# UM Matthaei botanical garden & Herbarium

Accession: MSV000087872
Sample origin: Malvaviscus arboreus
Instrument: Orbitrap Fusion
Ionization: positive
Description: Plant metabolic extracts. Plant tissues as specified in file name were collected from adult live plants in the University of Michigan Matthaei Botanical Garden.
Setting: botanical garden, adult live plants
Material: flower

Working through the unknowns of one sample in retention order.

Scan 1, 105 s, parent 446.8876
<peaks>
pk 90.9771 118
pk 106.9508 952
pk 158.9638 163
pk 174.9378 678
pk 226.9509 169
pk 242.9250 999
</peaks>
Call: Likely inorganic or metal-containing ion. (p = 0.80)

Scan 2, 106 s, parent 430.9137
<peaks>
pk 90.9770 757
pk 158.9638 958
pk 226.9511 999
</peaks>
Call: Likely inorganic or metal-containing ion. (p = 0.80)

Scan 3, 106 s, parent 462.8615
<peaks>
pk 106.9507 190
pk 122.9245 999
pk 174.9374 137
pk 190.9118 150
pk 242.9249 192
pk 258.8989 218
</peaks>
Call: Likely inorganic or metal-containing ion. (p = 0.80)

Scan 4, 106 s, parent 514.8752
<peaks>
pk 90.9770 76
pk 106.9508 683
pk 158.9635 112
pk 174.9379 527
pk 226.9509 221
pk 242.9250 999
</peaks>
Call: Likely inorganic or metal-containing ion. (p = 0.80)

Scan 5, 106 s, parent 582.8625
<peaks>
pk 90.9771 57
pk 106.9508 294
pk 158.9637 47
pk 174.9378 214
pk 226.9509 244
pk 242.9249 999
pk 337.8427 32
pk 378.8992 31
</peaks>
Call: Likely inorganic or metal-containing ion. (p = 0.80)

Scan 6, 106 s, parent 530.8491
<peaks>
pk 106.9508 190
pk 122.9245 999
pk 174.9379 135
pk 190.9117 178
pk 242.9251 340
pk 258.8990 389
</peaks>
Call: Likely inorganic or metal-containing ion. (p = 0.80)

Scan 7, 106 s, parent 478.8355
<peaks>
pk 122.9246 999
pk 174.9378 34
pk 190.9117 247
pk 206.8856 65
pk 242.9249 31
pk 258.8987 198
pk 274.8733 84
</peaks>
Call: Likely inorganic or metal-containing ion. (p = 0.80)

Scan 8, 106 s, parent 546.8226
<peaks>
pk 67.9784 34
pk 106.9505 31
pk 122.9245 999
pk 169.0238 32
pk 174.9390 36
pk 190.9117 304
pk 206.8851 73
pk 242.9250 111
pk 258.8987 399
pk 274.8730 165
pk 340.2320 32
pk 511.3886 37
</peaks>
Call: Likely inorganic or metal-containing ion. (p = 0.80)

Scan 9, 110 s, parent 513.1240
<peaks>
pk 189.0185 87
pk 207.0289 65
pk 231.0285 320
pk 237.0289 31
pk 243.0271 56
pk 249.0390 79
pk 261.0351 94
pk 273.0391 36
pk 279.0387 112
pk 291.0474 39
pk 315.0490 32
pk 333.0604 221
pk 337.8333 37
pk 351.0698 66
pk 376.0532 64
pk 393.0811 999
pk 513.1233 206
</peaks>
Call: Neutral losses: C6H12O6 to 333.0604. Candidate ion formulas, none certain: C16H26N4O13P+ (score 0.45, explains 94%).

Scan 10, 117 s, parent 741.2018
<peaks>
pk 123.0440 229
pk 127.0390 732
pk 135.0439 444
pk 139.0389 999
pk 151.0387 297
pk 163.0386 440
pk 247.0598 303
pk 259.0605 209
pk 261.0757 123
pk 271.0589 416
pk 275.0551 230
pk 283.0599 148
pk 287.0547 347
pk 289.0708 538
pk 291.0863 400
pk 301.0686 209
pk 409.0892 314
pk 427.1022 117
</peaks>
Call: Likely formula C36H36O17 ([M+H]+, ion C36H37O17+). Likely class: Flavonoids. (p = 0.99).
Candidates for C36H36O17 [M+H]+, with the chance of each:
- 7-O-Glucopyranosylcatechin-(4alpha->8)-catechin, OCC1OC(Oc2cc(O)c3c(c2)OC(c2ccc(O)c(O)c2)C(O)C3c2c(O)cc(O)c3c2OC(c2ccc(O)c(O)c2)C(O)C3)C(O)C(O)C1O, p=6%
- OCC1OC(OC2C(c3ccc(O)c(O)c3)Oc3cc(O)cc(O)c3C2c2c(O)cc(O)c3c2OC(c2ccc(O)c(O)c2)C(O)C3)C(O)C(O)C1O, p=5%
- something else, p=89%
Peaks:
- 123.0440 C7H7O2+
- 127.0390 C6H7O3+
- 135.0439 C8H7O2+
- 139.0389 C7H7O3+
- 151.0387 C8H7O3+
- 163.0386 C9H7O3+
- 247.0598 C13H11O5+
- 259.0605 C14H11O5+
- 261.0757 C14H13O5+
- 275.0551 C14H11O6+
- 283.0599 C16H11O5+
- 287.0547 C15H11O6+
- 289.0708 C15H13O6+
- 291.0863 C15H15O6+
- 427.1022 C22H19O9+

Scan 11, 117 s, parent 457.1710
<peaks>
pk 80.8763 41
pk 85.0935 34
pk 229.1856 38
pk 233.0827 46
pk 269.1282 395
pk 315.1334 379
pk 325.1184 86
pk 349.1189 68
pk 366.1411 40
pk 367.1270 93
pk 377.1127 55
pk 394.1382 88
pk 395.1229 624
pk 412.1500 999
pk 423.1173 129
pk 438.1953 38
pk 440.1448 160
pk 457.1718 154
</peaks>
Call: [M+H]+ of C22H24N4O7; a weak lead is NC(=O)CC1NC(=O)C(N)Cc2ccc(O)c(c2)Oc2ccc(cc2)CC(C(=O)O)NC1=O or something close to it. Likely class: Carboxylic acids and derivatives. (p = 0.52).
Candidates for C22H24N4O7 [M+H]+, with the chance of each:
- NC(=O)CC1NC(=O)C(N)Cc2ccc(O)c(c2)Oc2ccc(cc2)CC(C(=O)O)NC1=O, p=18%
- NC(=O)CC1NC(=O)C(N)Cc2ccc(O)c(c2)Oc2cccc(c2)CC(C(=O)O)NC1=O, p=18%
- something else, p=64%
Peaks:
- 233.0827 C14H9N4+
- 269.1282 C16H17N2O2+ loss of C6H8N2O5
- 315.1334 C17H19N2O4+ loss of C5H6N2O3
- 325.1184 C18H17N2O4+ loss of C4H8N2O3
- 349.1189 C20H17N2O4+ loss of C2H8N2O3
- 367.1270 C15H19N4O7+ loss of C7H6
- 377.1127 C21H17N2O5+ loss of CH8N2O2
- 394.1382 C21H20N3O5+ loss of CH5NO2
- 395.1229 C21H19N2O6+ loss of CH6N2O
- 412.1500 C21H22N3O6+ loss of CH3NO
- 440.1448 C22H22N3O7+ loss of NH3
- 457.1718 C22H25N4O7+ precursor

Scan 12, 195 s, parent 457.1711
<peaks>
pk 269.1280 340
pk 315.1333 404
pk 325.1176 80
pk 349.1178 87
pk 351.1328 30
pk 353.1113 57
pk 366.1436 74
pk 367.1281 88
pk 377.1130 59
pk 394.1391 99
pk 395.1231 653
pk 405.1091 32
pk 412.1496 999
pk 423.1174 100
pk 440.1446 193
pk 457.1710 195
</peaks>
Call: [M+H]+ of C22H24N4O7; a weak lead is NC(=O)CC1NC(=O)C(N)Cc2ccc(O)c(c2)Oc2ccc(cc2)CC(C(=O)O)NC1=O or something close to it. Likely class: Carboxylic acids and derivatives. (p = 0.52).
Candidates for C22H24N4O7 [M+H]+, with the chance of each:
- NC(=O)CC1NC(=O)C(N)Cc2ccc(O)c(c2)Oc2ccc(cc2)CC(C(=O)O)NC1=O, p=24%
- NC(=O)CC1NC(=O)C(N)Cc2ccc(O)c(c2)Oc2cccc(c2)CC(C(=O)O)NC1=O, p=24%
- something else, p=52%
Peaks:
- 269.1280 C16H17N2O2+ loss of C6H8N2O5
- 315.1333 C17H19N2O4+ loss of C5H6N2O3
- 325.1176 C18H17N2O4+ loss of C4H8N2O3
- 349.1178 C20H17N2O4+ loss of C2H8N2O3
- 353.1113 C14H17N4O7+ loss of C8H8
- 366.1436 C20H20N3O4+ loss of C2H5NO3
- 367.1281 C20H19N2O5+ loss of C2H6N2O2
- 377.1130 C21H17N2O5+ loss of CH8N2O2
- 394.1391 C21H20N3O5+ loss of CH5NO2
- 395.1231 C21H19N2O6+ loss of CH6N2O
- 412.1496 C21H22N3O6+ loss of CH3NO
- 440.1446 C22H22N3O7+ loss of NH3
- 457.1710 C22H25N4O7+ precursor

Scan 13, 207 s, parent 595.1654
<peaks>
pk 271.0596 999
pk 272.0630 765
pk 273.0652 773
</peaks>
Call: Likely Pelargonidin-3,5-di-beta-D-glucoside, OCC1OC(Oc2cc3c(OC4OC(CO)C(O)C(O)C4O)cc(O)cc3[o+]c2-c2ccc(O)cc2)C(O)C(O)C1O or a close isomer (C27H31O15, [M]+). Likely class: Flavonoids. (p = 0.81).
Candidates, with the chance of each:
- Pelargonidin-3,5-di-beta-D-glucoside, OCC1OC(Oc2cc3c(OC4OC(CO)C(O)C(O)C4O)cc(O)cc3[o+]c2-c2ccc(O)cc2)C(O)C(O)C1O as [M]+, p=37%
- Pelargonidin 3-O-sophoroside, OCC1OC(OC2C(Oc3cc4c(O)cc(O)cc4[o+]c3-c3ccc(O)cc3)OC(CO)C(O)C2O)C(O)C(O)C1O as [M]+, p=13%
- Apigenin 7-O-glucosylglucoside, O=c1cc(-c2ccc(O)cc2)oc2cc(OC3OC(CO)C(OC4OC(CO)C(O)C(O)C4O)C(O)C3O)cc(O)c12 as [M+H]+, p=3%
- OCC1OC(OC2C(Oc3cc(O)cc4[o+]c(-c5ccc(O)c(O)c5)ccc34)OC(CO)C(O)C2O)C(O)C(O)C1O as [M]+, p=3%
- something else, p=44%
Peaks:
- 271.0596 C15H11O5+

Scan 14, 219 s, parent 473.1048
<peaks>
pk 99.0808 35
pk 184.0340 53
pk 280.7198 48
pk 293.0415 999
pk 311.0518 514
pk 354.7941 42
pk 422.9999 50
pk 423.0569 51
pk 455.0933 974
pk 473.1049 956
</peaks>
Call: Likely formula C21H22O11 ([M+Na]+, ion C21H22NaO11+). (p = 0.81).
Peaks:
- 293.0415 C15H10NaO5+ loss of C6H12O6
- 311.0518 C15H12NaO6+ loss of C6H10O5
- 455.0933 C21H20NaO10+ loss of H2O
- 473.1049 C21H22NaO11+ precursor

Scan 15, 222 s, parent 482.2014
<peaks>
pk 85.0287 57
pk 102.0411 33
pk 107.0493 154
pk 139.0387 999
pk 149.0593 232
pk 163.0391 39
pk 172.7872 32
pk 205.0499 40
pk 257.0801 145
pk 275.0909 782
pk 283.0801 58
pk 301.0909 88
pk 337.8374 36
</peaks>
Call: Best ion formula, uncertain: C19H36N3O7S2+. This scan alone may not settle the call. (p = 0.62).
Peaks:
- 85.0287 C4H5O2+
- 107.0493 C7H7O+
- 139.0387 C7H7O3+
- 149.0593 C9H9O2+
- 275.0909 C7H19N2O7S+
- 301.0909 C17H17O3S+ loss of C2H19N3O4S
